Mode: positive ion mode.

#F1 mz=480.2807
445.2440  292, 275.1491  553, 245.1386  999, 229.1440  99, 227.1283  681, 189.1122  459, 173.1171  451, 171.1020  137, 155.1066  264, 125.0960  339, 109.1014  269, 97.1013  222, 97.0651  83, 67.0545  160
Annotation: Tentative composition C22H42NO10+. RT 3.8 min.
Peak formulas, by exact mass: 67.0545 C5H7+ | 97.0651 C6H9O+ | 97.1013 C7H13+ | 109.1014 C8H13+ | 125.0960 C8H13O+ | 155.1066 C9H15O2+ | 171.1020 C9H15O3+ | 173.1171 C9H17O3+ | 189.1122 C9H17O4+ | 227.1283 C12H19O4+ | 229.1440 C12H21O4+ | 245.1386 C12H21O5+ | 275.1491 C13H23O6+ | 445.2440 C22H37O9+ (loss of H2O + NH3)

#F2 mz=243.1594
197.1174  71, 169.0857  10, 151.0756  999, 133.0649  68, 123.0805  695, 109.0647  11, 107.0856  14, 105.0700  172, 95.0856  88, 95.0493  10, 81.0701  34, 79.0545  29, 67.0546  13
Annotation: Likely formula C13H22O4 ([M+H]+, ion C13H23O4+). Much of the strong signal is not assigned to this ion. RT 3.8 min.

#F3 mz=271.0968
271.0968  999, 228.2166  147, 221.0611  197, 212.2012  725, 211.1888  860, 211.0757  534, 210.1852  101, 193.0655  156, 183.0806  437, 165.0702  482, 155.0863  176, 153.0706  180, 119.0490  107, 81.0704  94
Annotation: Ion formula C16H15O4+; adduct and structure open. (p = 0.99). RT 3.8 min.
Peak formulas, by exact mass: 81.0704 C6H9+ (loss of C10H6O4) | 119.0490 C8H7O+ (loss of C8H8O3) | 153.0706 C12H9+ (loss of C4H6O4) | 155.0863 C12H11+ (loss of C4H4O4) | 165.0702 C13H9+ (loss of C3H6O4) | 183.0806 C13H11O+ (loss of C3H4O3) | 193.0655 C14H9O+ (loss of C2H6O3) | 211.0757 C14H11O2+ (loss of C2H4O2) | 271.0968 C16H15O4+ precursor

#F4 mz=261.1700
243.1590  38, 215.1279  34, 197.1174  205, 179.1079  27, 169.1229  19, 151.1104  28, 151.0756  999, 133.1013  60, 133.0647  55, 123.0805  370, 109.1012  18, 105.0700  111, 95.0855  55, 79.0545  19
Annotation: Likely formula C13H24O5 ([M+H]+, ion C13H25O5+). Much of the strong signal is not assigned to this ion. RT 3.8 min.

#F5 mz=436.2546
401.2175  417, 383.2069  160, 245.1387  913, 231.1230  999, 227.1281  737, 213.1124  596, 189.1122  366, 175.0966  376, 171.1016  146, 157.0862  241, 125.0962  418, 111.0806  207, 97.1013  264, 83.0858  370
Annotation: Tentative composition C20H38NO9+. RT 3.8 min.
Peak formulas, by exact mass: 83.0858 C6H11+ | 97.1013 C7H13+ | 111.0806 C7H11O+ | 125.0962 C8H13O+ | 157.0862 C8H13O3+ | 171.1016 C9H15O3+ | 175.0966 C8H15O4+ | 189.1122 C9H17O4+ | 213.1124 C11H17O4+ | 227.1281 C12H19O4+ | 231.1230 C11H19O5+ | 245.1387 C12H21O5+ (loss of C8H17NO4) | 383.2069 C20H31O7+ (loss of 2 H2O + NH3) | 401.2175 C20H33O8+ (loss of H2O + NH3)

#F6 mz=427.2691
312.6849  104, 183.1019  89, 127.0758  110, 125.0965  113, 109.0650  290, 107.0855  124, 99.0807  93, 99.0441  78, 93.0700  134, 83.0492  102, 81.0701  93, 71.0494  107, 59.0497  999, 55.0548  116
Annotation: Tentative formulas, best first: C23H39O7+ (91% of fragment height). Under C23H39O7+: main product ions: 183.1019 C10H15O3+, 127.0758 C7H11O2+, 125.0965 C8H13O+, 109.0650 C7H9O+, 107.0855 C8H11+, 99.0807 C6H11O+, 99.0441 C5H7O2+, 93.0700 C7H9+, 83.0492 C5H7O+, 81.0701 C6H9+, 71.0494 C4H7O+, 59.0497 C3H7O+, 55.0548 C4H7+. RT 3.7 min.

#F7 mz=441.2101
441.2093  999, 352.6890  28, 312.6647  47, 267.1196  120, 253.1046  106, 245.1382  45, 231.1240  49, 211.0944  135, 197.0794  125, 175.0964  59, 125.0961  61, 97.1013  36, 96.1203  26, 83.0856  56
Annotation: Tentative composition C20H34NaO9+. RT 3.8 min.
Peak formulas, by exact mass: 83.0856 C6H11+ | 97.1013 C7H13+ | 125.0961 C8H13O+ | 175.0964 C8H15O4+ | 197.0794 C8H14NaO4+ | 211.0944 C9H16NaO4+ | 231.1240 C11H19O5+ | 245.1382 C12H21O5+ (loss of C8H13NaO4) | 253.1046 C11H18NaO5+ (loss of C9H16O4) | 441.2093 C20H34NaO9+ precursor

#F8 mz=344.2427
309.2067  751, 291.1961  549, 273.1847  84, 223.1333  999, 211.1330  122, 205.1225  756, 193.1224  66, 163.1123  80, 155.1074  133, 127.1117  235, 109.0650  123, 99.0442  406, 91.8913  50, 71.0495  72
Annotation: Likely formula C18H30O5 ([M+NH4]+, ion C18H34NO5+). (p = 0.91). RT 3.7 min.
Peak formulas, by exact mass: 71.0495 C4H7O+ | 99.0442 C5H7O2+ | 109.0650 C7H9O+ | 127.1117 C8H15O+ | 155.1074 C9H15O2+ (loss of C9H19NO3) | 163.1123 C11H15O+ (loss of C7H19NO4) | 211.1330 C12H19O3+ (loss of C6H15NO2) | 273.1847 C18H25O2+ (loss of H9NO3) | 291.1961 C18H27O3+ (loss of 2 H2O + NH3) | 309.2067 C18H29O4+ (loss of H2O + NH3)

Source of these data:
Sample origin: Homo sapiens
Instrument: Q Exactive
Material: skin swab
Data set: Pharm vs Control Skin study
Tags: Skin, Metabolomics, Drugs
